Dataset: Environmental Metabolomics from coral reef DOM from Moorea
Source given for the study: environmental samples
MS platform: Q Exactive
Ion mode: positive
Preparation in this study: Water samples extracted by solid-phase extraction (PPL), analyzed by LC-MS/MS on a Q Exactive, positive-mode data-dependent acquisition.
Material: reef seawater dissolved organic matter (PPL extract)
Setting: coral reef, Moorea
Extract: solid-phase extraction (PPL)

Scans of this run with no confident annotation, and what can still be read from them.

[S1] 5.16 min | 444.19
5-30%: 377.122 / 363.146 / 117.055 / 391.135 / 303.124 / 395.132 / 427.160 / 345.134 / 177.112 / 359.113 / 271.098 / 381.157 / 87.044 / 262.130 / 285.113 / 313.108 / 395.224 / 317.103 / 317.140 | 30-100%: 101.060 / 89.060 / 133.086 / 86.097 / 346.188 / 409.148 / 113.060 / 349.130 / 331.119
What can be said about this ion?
Low-mass fragments fit 133.086 C6H13O3+, 117.055 C5H9O3+, 113.060 C6H9O2+, 101.060 C5H9O2+, 89.060 C4H9O2+, 87.044 C4H7O2+, 86.097 C5H12N+. Possible markers: 133.086 (polyethylene glycol unit), 89.060 (polyethylene glycol unit), 86.097 (leucine or isoleucine immonium).

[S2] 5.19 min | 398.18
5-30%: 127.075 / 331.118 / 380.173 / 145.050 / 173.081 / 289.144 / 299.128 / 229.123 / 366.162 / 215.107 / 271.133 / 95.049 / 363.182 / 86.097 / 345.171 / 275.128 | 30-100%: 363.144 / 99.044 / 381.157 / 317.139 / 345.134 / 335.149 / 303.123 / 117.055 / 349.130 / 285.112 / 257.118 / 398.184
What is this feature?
Low-mass fragments fit 145.050 C6H9O4+, 127.075 C7H11O2+, 117.055 C5H9O3+, 99.044 C5H7O2+, 95.049 C6H7O+, 86.097 C5H12N+. Possible markers: 86.097 (leucine or isoleucine immonium).

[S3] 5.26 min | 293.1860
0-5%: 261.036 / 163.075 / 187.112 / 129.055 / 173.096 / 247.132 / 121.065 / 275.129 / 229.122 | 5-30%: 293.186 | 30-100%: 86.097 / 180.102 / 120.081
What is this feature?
Low-mass fragments fit 120.081 C8H10N+, 86.097 C5H12N+. Possible markers: 120.081 (phenylalanine immonium), 86.097 (leucine or isoleucine immonium).

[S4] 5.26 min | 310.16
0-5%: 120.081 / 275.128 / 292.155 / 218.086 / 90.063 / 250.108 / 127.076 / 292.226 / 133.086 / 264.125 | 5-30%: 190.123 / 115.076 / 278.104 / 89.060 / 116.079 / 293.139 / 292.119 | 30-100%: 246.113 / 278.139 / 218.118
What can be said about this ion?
Low-mass fragments fit 115.076 C6H11O2+, 89.060 C4H9O2+.

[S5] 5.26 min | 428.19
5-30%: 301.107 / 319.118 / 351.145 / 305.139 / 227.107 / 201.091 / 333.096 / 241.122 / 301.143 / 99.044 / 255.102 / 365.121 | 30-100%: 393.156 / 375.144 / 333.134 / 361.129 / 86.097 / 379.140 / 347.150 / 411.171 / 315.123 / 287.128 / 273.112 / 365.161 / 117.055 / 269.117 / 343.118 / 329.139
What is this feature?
Low-mass fragments fit 117.055 C5H9O3+, 99.044 C5H7O2+, 86.097 C5H12N+. Possible markers: 86.097 (leucine or isoleucine immonium).

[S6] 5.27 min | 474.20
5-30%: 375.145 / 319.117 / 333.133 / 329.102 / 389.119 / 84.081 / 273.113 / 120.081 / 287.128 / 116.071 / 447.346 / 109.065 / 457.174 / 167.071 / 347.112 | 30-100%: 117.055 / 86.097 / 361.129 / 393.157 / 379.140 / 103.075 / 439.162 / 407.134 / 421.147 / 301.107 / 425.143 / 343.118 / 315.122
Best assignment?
Low-mass fragments fit 167.071 C9H11O3+, 120.081 C8H10N+, 117.055 C5H9O3+, 116.071 C5H10NO2+, 109.065 C7H9O+, 103.075 C5H11O2+, 86.097 C5H12N+, 84.081 C5H10N+. Possible markers: 120.081 (phenylalanine immonium), 86.097 (leucine or isoleucine immonium), 84.081 (lysine or pipecolate immonium).

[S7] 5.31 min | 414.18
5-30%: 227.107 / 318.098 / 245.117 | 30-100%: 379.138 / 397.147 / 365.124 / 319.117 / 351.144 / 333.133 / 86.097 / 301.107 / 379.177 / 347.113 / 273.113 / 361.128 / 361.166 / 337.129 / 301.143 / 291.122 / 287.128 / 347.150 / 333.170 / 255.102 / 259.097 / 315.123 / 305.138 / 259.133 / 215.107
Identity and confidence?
Reads as metal adduct ion.

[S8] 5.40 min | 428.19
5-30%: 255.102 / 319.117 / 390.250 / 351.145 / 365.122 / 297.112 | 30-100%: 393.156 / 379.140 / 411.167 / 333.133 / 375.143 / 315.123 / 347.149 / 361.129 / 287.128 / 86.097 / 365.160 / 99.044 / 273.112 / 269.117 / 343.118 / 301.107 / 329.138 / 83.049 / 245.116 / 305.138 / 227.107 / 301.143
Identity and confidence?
Low-mass fragments fit 99.044 C5H7O2+, 86.097 C5H12N+, 83.049 C5H7O+. Possible markers: 86.097 (leucine or isoleucine immonium).

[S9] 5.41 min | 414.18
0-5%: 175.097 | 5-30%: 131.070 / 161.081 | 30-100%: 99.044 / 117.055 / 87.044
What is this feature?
Reads as metal adduct ion. This scan alone may not settle the call.

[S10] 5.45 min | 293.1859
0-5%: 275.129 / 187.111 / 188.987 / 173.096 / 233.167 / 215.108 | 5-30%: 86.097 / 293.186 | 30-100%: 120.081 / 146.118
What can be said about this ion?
Low-mass fragments fit 146.118 C7H16NO2+, 120.081 C8H10N+, 86.097 C5H12N+. Possible markers: 120.081 (phenylalanine immonium), 86.097 (leucine or isoleucine immonium).

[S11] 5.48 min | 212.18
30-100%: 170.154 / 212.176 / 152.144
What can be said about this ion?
Unknown.

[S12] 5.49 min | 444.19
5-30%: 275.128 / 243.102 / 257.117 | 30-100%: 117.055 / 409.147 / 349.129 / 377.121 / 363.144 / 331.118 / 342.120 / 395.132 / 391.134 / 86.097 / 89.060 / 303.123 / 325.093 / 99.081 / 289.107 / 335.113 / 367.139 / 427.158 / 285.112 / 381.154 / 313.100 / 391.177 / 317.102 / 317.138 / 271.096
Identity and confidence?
Low-mass fragments fit 117.055 C5H9O3+, 99.081 C6H11O+, 89.060 C4H9O2+, 86.097 C5H12N+. Possible markers: 89.060 (polyethylene glycol unit), 86.097 (leucine or isoleucine immonium).

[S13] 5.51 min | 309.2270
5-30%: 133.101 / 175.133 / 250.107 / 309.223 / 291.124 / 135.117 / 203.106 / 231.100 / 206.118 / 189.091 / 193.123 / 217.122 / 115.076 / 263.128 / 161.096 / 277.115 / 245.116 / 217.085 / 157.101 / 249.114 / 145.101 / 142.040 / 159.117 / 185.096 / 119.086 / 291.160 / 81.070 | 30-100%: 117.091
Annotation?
Low-mass fragments fit 117.091 C6H13O2+, 81.070 C6H9+.

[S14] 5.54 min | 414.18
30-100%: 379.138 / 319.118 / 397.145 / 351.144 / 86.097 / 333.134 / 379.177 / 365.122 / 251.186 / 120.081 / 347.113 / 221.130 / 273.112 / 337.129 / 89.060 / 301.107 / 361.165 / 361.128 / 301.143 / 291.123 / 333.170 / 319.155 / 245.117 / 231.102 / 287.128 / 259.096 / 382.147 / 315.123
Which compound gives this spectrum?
Reads as metal adduct ion.

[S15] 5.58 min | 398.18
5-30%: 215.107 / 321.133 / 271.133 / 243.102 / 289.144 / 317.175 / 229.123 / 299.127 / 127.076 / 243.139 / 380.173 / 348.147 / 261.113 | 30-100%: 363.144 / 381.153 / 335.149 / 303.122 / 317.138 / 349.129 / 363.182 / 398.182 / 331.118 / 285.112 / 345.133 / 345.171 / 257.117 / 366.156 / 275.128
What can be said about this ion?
Low-mass fragments fit 127.076 C7H11O2+.

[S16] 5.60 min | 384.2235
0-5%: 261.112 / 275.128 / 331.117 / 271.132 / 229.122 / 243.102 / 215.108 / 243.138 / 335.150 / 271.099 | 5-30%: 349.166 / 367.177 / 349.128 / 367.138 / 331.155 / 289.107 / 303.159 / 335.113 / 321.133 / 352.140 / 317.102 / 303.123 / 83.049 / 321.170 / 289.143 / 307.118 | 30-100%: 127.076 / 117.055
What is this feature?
Low-mass fragments fit 127.076 C7H11O2+, 117.055 C5H9O3+, 83.049 C5H7O+.

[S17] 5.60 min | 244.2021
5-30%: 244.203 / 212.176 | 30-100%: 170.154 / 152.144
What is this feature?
Low-mass fragments fit 170.154 C10H20NO+, 152.144 C10H18N+.

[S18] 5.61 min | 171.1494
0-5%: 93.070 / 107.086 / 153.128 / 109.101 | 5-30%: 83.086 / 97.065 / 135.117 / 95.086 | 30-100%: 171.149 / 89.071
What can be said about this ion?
Low-mass fragments fit 97.065 C6H9O+, 95.086 C7H11+, 89.071 C3H9N2O+, 83.086 C6H11+.

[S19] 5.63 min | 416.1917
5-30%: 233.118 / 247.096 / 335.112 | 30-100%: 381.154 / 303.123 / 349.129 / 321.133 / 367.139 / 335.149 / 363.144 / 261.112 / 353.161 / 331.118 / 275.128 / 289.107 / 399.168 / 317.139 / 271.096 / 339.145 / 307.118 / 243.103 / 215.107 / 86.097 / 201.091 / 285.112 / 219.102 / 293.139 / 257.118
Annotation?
Low-mass fragments fit 86.097 C5H12N+. Possible markers: 86.097 (leucine or isoleucine immonium).
